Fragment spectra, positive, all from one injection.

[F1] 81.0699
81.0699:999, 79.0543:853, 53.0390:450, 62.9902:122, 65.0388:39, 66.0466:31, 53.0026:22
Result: The ion is C6H9+. Retention time: 0.0 min.

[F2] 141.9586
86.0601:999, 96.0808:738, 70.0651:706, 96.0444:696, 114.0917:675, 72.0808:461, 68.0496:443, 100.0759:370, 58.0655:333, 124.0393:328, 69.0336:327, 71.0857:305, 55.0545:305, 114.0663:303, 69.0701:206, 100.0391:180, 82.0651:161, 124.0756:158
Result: Reads as iron adduct ion (FeC3H4NO2+). A better scan would help confirm this. Retention time: 0.0 min.

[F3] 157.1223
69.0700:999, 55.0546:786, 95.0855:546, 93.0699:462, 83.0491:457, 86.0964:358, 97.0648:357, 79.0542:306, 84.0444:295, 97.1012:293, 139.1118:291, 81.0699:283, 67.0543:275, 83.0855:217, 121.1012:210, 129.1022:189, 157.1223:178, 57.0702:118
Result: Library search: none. No confident formula. Neutral losses: H2O to 139.1118, 2 H2O to 121.1012, C2H4O2 to 97.1012. Small ions: 139.1118 C9H15O+, 129.1022 C6H13N2O+, 97.1012 C7H13+, 97.0648 C6H9O+, 95.0855 C7H11+, 86.0964 C5H12N+, 84.0444 C4H6NO+, 83.0855 C6H11+, 83.0491 C5H7O+, 81.0699 C6H9+, 69.0700 C5H9+, 67.0543 C5H7+, 57.0702 C4H9+, 55.0546 C4H7+. Retention time: 0.0 min.

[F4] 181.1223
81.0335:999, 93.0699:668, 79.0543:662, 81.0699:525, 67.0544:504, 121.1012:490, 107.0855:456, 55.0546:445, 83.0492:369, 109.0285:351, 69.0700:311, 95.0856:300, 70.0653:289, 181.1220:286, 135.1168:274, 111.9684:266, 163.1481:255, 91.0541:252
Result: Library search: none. No confident formula. Neutral losses: CH2O2 to 135.1168, C2H4O2 to 121.1012. Small ions: 135.1168 C10H15+, 121.1012 C9H13+, 109.0285 C6H5O2+, 107.0855 C8H11+, 95.0856 C7H11+, 93.0699 C7H9+, 91.0541 C7H7+, 83.0492 C5H7O+, 81.0699 C6H9+, 81.0335 C5H5O+, 79.0543 C6H7+, 69.0700 C5H9+, 67.0544 C5H7+, 55.0546 C4H7+. Retention time: 0.1 min.

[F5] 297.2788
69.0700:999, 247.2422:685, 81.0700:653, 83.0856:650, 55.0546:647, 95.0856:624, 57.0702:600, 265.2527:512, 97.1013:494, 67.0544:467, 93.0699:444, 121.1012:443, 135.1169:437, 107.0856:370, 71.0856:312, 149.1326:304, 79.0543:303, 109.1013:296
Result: Tentatively the lipid FA 18:1 methyl ester (C19H36O2, [M+H]+). Retention time: 0.2 min.
Peak formulas, by exact mass: 55.0546 = C4H7+; 57.0702 = C4H9+; 67.0544 = C5H7+; 69.0700 = C5H9+; 71.0856 = C5H11+; 79.0543 = C6H7+; 81.0700 = C6H9+; 83.0856 = C6H11+; 93.0699 = C7H9+; 95.0856 = C7H11+; 97.1013 = C7H13+; 107.0856 = C8H11+; 109.1013 = C8H13+; 121.1012 = C9H13+; 135.1169 = C10H15+; 149.1326 = C11H17+; 247.2422 = C18H31+ loss of CH6O2; 265.2527 = C18H33O+ loss of CH4O

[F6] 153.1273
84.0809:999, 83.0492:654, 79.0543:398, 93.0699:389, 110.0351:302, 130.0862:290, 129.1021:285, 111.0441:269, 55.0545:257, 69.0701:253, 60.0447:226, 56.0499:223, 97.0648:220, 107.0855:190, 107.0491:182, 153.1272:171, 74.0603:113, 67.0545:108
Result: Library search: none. No confident formula. Neutral losses: C2H6O to 107.0855, C4H8 to 97.0648. Small ions: 107.0855 C8H11+, 97.0648 C6H9O+, 93.0699 C7H9+, 84.0809 C5H10N+, 83.0492 C5H7O+, 79.0543 C6H7+, 69.0701 C5H9+, 67.0545 C5H7+, 55.0545 C4H7+. Retention time: 0.3 min.

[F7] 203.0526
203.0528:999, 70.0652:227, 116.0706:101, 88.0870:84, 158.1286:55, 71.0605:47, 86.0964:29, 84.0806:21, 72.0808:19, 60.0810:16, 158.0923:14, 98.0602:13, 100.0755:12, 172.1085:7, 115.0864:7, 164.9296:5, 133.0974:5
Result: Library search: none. No confident formula. Small ions: 98.0602 C5H8NO+, 71.0605 C3H7N2+. Retention time: 0.3 min.

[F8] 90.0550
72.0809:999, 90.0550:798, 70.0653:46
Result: The ion is C3H8NO2+. Possibly formed in the source. Retention time: 0.3 min.

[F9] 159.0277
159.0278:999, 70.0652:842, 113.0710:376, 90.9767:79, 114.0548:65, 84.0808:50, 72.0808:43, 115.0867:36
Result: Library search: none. No confident formula. Retention time: 0.3 min.

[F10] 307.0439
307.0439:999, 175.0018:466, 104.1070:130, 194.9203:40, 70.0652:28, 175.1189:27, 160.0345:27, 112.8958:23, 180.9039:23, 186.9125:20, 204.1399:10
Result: Likely Inosine, O=c1nc[nH]c2c1ncn2C1OC(CO)C(O)C1O (C10H12N4O5, [M+K]+). Another ion of the same compound would help confirm this. Retention time: 0.3 min.
Peak formulas, by exact mass: 70.0652 = C4H8N+; 160.0345 = C4H6N3O4+; 175.0018 = C5H4KN4O+; 307.0439 = C10H12KN4O5+ precursor

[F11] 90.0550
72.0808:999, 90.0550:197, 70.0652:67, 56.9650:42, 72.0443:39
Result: The ion is C3H8NO2+. Some main peaks are unassigned, so the spectrum may be mixed. Retention time: 0.5 min.

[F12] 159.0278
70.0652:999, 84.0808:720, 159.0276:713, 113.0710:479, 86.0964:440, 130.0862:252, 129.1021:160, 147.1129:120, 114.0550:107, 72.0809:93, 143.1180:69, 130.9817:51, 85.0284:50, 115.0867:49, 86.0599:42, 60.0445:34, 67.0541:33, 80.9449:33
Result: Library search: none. No confident formula. Retention time: 0.5 min.

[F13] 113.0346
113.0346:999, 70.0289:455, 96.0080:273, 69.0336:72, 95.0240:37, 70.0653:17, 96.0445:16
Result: Tentatively Uracil, O=c1cc[nH]c(=O)[nH]1 or a related isomer (C4H4N2O2, [M+H]+). Retention time: 0.5 min.
Peak formulas, by exact mass: 70.0289 = C3H4NO+ loss of HNCO; 95.0240 = C4H3N2O+ loss of H2O; 96.0080 = C4H2NO2+ loss of NH3; 113.0346 = C4H5N2O2+ precursor
Chance of each structure for C4H4N2O2 [M+H]+: Uracil, O=c1cc[nH]c(=O)[nH]1: 44%; not listed: 56%

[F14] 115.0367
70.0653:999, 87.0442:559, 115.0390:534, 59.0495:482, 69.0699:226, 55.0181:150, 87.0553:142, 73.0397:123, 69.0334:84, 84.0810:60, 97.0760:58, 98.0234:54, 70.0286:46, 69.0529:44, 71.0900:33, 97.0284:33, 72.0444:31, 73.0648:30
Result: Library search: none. No confident formula. Small ions: 73.0397 C2H5N2O+, 59.0495 C3H7O+. Retention time: 0.5 min.

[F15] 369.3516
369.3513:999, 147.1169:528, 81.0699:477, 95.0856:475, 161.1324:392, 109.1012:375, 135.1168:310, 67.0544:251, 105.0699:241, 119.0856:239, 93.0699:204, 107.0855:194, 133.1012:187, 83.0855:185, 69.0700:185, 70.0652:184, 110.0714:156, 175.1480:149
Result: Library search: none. No confident formula. Small ions: 161.1324 C12H17+, 147.1169 C11H15+, 135.1168 C10H15+, 133.1012 C10H13+, 119.0856 C9H11+, 110.0714 C5H8N3+, 109.1012 C8H13+, 107.0855 C8H11+, 105.0699 C8H9+, 95.0856 C7H11+, 93.0699 C7H9+, 83.0855 C6H11+, 81.0699 C6H9+, 70.0652 C4H8N+, 69.0700 C5H9+, 67.0544 C5H7+. Retention time: 0.6 min.

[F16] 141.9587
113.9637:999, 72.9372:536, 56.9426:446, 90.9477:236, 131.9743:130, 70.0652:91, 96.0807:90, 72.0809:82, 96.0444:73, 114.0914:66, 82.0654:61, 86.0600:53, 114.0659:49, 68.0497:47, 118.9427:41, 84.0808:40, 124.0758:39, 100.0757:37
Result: Likely inorganic or metal-containing ion. Retention time: 0.6 min.

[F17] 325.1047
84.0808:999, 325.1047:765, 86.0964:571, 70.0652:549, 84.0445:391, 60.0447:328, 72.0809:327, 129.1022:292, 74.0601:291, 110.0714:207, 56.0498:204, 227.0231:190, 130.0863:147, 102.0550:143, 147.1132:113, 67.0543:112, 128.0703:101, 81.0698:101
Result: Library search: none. Candidate ion formulas, none certain: C15H13N6O3+, score 0.19. Small ions: 130.0863 C6H12NO2+, 129.1022 C6H13N2O+, 128.0703 C6H10NO2+, 110.0714 C5H8N3+, 102.0550 C4H8NO2+, 86.0964 C5H12N+, 84.0808 C5H10N+, 84.0445 C4H6NO+, 81.0698 C6H9+, 74.0601 C3H8NO+, 72.0809 C4H10N+, 70.0652 C4H8N+, 67.0543 C5H7+, 60.0447 C2H6NO+, 56.0498 C3H6N+. Retention time: 0.6 min.

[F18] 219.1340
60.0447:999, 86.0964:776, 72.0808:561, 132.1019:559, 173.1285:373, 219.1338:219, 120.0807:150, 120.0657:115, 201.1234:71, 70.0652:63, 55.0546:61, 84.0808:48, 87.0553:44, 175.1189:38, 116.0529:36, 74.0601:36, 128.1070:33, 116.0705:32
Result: Likely formula C9H18N2O4 ([M+H]+, ion C9H19N2O4+). Retention time: 0.6 min.
Peak formulas, by exact mass: 55.0546 = C4H7+; 60.0447 = C2H6NO+; 70.0652 = C4H8N+; 72.0808 = C4H10N+; 84.0808 = C5H10N+; 86.0964 = C5H12N+; 87.0553 = C3H7N2O+; 120.0657 = C4H10NO3+ loss of C5H9NO; 120.0807 = C8H10N+ loss of CH9NO4; 132.1019 = C6H14NO2+ loss of C3H5NO2; 173.1285 = C8H17N2O2+ loss of CH2O2; 201.1234 = C9H17N2O3+ loss of H2O; 219.1338 = C9H19N2O4+ precursor
Chance of each structure for C9H18N2O4 [M+H]+: Serylleucine, CC(C)CC(NC(=O)C(N)CO)C(=O)O: 30%; Ser-Ile, CCC(C)C(NC(=O)C(N)CO)C(=O)O: 13%; not listed: 57%

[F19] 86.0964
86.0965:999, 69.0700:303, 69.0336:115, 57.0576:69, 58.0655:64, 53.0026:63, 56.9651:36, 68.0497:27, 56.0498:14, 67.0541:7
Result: Likely formula C5H11N ([M+H]+, ion C5H12N+). Retention time: 0.7 min.
Peak formulas, by exact mass: 56.0498 = C3H6N+ loss of C2H6; 58.0655 = C3H8N+ loss of C2H4; 69.0700 = C5H9+ loss of NH3; 86.0965 = C5H12N+ precursor
Chance of each structure for C5H11N [M+H]+: pentan-2-imine, CCCC(C)=N: 11%; Piperidine, C1CCNCC1: 10%; not listed: 79%

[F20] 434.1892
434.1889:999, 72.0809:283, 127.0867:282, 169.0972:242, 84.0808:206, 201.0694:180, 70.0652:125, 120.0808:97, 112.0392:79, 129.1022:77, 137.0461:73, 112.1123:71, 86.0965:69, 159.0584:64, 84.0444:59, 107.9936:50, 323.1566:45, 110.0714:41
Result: Likely formula C17H31N5O4S2 ([M+H]+, ion C17H32N5O4S2+). A better scan would help confirm this. Retention time: 0.7 min.
Peak formulas, by exact mass: 70.0652 = C4H8N+; 72.0809 = C4H10N+; 84.0444 = C4H6NO+; 84.0808 = C5H10N+; 86.0965 = C5H12N+; 107.9936 = C2H6NS2+; 110.0714 = C5H8N3+; 112.0392 = C5H6NO2+; 112.1123 = C7H14N+; 120.0808 = C8H10N+; 127.0867 = C6H11N2O+; 129.1022 = C6H13N2O+; 159.0584 = C6H11N2OS+; 169.0972 = C8H13N2O2+; 323.1566 = C12H27N4O2S2+; 434.1889 = C17H32N5O4S2+ precursor

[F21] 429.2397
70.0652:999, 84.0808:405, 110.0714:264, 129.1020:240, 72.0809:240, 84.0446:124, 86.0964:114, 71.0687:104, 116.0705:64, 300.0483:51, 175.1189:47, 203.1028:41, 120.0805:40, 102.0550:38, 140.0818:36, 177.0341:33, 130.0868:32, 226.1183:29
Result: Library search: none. No confident formula. Small ions: 129.1020 C6H13N2O+, 116.0705 C5H10NO2+, 110.0714 C5H8N3+, 86.0964 C5H12N+, 84.0808 C5H10N+, 84.0446 C4H6NO+, 72.0809 C4H10N+, 70.0652 C4H8N+. Retention time: 0.7 min.

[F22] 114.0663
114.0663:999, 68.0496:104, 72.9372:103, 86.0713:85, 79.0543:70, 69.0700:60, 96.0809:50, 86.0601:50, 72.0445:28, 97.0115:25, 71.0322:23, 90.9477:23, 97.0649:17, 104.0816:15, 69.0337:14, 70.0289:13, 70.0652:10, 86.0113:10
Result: The ion is C4H8N3O+. Retention time: 0.7 min.

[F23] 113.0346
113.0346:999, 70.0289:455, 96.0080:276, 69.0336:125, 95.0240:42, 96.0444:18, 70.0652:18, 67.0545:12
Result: Tentatively Uracil, O=c1cc[nH]c(=O)[nH]1 or a related isomer (C4H4N2O2, [M+H]+). Retention time: 0.7 min.
Peak formulas, by exact mass: 70.0289 = C3H4NO+ loss of HNCO; 95.0240 = C4H3N2O+ loss of H2O; 96.0080 = C4H2NO2+ loss of NH3; 113.0346 = C4H5N2O2+ precursor
Chance of each structure for C4H4N2O2 [M+H]+: Uracil, O=c1cc[nH]c(=O)[nH]1: 44%; not listed: 56%

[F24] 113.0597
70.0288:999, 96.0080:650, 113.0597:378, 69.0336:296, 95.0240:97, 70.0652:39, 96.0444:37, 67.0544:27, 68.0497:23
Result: Likely formula C6H8O2 ([M+H]+, ion C6H9O2+). Retention time: 0.7 min.

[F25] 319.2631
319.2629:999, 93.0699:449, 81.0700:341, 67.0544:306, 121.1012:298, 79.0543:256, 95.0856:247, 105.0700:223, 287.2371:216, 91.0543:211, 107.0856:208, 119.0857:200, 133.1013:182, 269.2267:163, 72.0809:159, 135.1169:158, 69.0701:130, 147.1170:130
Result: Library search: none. No confident formula. Neutral losses: CH4O to 287.2371. Small ions: 147.1170 C11H15+, 135.1169 C10H15+, 133.1013 C10H13+, 121.1012 C9H13+, 119.0857 C9H11+, 107.0856 C8H11+, 105.0700 C8H9+, 95.0856 C7H11+, 93.0699 C7H9+, 91.0543 C7H7+, 81.0700 C6H9+, 79.0543 C6H7+, 72.0809 C4H10N+, 69.0701 C5H9+, 67.0544 C5H7+. Retention time: 0.8 min.

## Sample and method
Species: Mus musculus
Mass spectrometer: Q Exactive
Preparation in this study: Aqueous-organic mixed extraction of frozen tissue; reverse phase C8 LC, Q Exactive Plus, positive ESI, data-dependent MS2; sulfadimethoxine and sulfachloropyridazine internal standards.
This injection: treatment: Trypanosoma cruzi infection; health: Chagas disease; time: 89 days post infection; method: reverse phase C8, positive ESI, Q Exactive Plus, ddMS2; material: cecum tissue
Project: Mice GIMap Large-Intestine Positive
